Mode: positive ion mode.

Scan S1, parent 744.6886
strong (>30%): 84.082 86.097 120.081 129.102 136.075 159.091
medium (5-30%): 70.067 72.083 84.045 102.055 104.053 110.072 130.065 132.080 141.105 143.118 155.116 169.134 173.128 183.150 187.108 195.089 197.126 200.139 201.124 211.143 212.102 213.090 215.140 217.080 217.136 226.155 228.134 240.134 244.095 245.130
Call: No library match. No formula scored well. By mass alone: 159.091 C10H11N2+, 143.118 C7H15N2O+, 136.075 C8H10NO+, 132.080 C9H10N+, 130.065 C9H8N+, 120.081 C8H10N+, 102.055 C4H8NO2+. It comes off at 5.2 min.

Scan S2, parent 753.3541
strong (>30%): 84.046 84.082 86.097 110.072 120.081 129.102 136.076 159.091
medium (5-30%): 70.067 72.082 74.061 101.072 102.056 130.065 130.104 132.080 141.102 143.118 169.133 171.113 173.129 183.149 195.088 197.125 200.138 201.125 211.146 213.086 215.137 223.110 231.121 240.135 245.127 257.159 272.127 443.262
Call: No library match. No formula scored well. By mass alone: 171.113 C8H15N2O2+, 159.091 C10H11N2+, 143.118 C7H15N2O+, 136.076 C8H10NO+, 132.080 C9H10N+, 130.065 C9H8N+, 129.102 C6H13N2O+, 120.081 C8H10N+, 86.097 C5H12N+. It comes off at 5.3 min.

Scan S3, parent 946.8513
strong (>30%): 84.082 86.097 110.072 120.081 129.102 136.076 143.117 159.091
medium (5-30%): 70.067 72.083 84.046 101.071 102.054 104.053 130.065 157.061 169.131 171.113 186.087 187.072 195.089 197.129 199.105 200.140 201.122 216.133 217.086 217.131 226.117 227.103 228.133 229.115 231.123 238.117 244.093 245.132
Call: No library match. No formula scored well. By mass alone: 171.113 C8H15N2O2+, 159.091 C10H11N2+, 157.061 C6H9N2O3+, 136.076 C8H10NO+, 130.065 C9H8N+, 129.102 C6H13N2O+, 120.081 C8H10N+, 102.054 C4H8NO2+, 101.071 C4H9N2O+. It comes off at 5.3 min.

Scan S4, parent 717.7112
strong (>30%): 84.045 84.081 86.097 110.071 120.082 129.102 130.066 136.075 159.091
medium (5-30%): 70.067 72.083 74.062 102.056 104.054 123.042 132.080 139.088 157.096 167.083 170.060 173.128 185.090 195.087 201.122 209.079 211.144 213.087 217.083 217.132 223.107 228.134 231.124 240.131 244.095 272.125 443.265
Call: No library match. No formula scored well. By mass alone: 159.091 C10H11N2+, 132.080 C9H10N+, 130.066 C9H8N+, 110.071 C5H8N3+, 102.056 C4H8NO2+, 84.081 C5H10N+. It comes off at 5.3 min.

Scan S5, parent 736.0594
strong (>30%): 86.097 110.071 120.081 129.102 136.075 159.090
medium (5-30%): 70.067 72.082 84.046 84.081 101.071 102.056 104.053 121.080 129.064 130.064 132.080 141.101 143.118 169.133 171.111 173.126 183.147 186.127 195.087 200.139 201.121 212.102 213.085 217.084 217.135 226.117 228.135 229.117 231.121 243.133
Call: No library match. No formula scored well. By mass alone: 143.118 C7H15N2O+, 120.081 C8H10N+, 110.071 C5H8N3+, 101.071 C4H9N2O+, 84.081 C5H10N+. It comes off at 5.3 min.

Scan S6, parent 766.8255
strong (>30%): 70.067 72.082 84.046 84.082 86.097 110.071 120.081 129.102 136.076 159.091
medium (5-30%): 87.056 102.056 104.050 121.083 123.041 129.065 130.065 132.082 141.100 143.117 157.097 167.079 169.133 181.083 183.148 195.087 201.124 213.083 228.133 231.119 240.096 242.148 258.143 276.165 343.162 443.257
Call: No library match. No formula scored well. By mass alone: 159.091 C10H11N2+, 136.076 C8H10NO+, 130.065 C9H8N+, 129.065 C5H9N2O2+, 120.081 C8H10N+, 110.071 C5H8N3+, 86.097 C5H12N+. It comes off at 5.3 min.

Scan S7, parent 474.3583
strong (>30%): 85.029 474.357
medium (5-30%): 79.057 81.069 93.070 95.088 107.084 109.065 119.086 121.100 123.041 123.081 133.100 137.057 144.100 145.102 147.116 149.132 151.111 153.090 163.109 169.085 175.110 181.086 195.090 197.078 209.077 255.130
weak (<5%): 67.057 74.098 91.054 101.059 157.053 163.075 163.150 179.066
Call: Best ion formula, uncertain: C29H48NO4+. It comes off at 6.6 min.
Peak assignments: 81.069: C6H9+ | 85.029: C4H5O2+ | 91.054: C7H7+ | 93.070: C7H9+ | 101.059: C5H9O2+ | 109.065: C7H9O+ | 119.086: C9H11+ | 121.100: C9H13+ | 123.081: C8H11O+ | 133.100: C10H13+ | 147.116: C11H15+ | 149.132: C11H17+ | 151.111: C10H15O+ | 157.053: C10H7NO+• | 163.075: C10H11O2+ | 169.085: C9H13O3+ | 181.086: C10H13O3+ | 474.357: C29H48NO4+ precursor

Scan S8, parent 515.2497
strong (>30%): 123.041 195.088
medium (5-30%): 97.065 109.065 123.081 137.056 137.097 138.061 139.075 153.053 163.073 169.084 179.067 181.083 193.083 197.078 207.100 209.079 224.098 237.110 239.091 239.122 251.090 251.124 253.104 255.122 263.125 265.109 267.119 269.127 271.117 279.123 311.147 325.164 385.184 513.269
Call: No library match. No formula scored well. By mass alone: 123.081 C8H11O+, 109.065 C7H9O+, 97.065 C6H9O+. It comes off at 7.4 min.

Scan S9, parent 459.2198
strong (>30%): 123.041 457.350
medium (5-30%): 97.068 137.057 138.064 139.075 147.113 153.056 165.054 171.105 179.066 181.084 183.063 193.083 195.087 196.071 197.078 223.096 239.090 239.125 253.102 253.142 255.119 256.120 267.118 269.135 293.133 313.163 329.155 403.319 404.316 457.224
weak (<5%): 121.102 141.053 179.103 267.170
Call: Likely magnesium adduct ion: MgC16H38N3O8Cl+. This scan alone may not settle the call. It comes off at 8.0 min.

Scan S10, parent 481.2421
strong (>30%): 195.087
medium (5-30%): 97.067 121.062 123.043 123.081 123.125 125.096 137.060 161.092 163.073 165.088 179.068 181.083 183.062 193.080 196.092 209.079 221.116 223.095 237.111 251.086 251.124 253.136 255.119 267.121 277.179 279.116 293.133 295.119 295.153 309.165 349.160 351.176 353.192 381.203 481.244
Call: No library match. No formula scored well. By mass alone: 123.081 C8H11O+. It comes off at 8.2 min.

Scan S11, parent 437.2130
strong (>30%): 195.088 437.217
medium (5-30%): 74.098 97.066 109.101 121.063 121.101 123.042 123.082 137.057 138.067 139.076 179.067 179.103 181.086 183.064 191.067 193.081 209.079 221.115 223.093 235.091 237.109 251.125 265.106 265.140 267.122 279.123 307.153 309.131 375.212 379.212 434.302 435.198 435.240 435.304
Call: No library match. No formula scored well. By mass alone: 121.101 C9H13+, 109.101 C8H13+. It comes off at 10.4 min.

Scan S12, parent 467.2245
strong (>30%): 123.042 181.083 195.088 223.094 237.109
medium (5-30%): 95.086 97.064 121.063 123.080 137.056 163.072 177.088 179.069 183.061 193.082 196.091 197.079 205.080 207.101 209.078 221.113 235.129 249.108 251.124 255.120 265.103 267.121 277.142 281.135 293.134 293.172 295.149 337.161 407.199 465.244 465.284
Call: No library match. No formula scored well. By mass alone: 95.086 C7H11+. It comes off at 10.5 min.

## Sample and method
Source: Rattus sp.
Acquired on: maXis
Preparation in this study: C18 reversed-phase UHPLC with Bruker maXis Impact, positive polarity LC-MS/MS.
Material: pelvic floor muscle
Extract: dilution 1X
Study: Rat Pelvic Floor Muscles Test Dataset Upload 2
Repository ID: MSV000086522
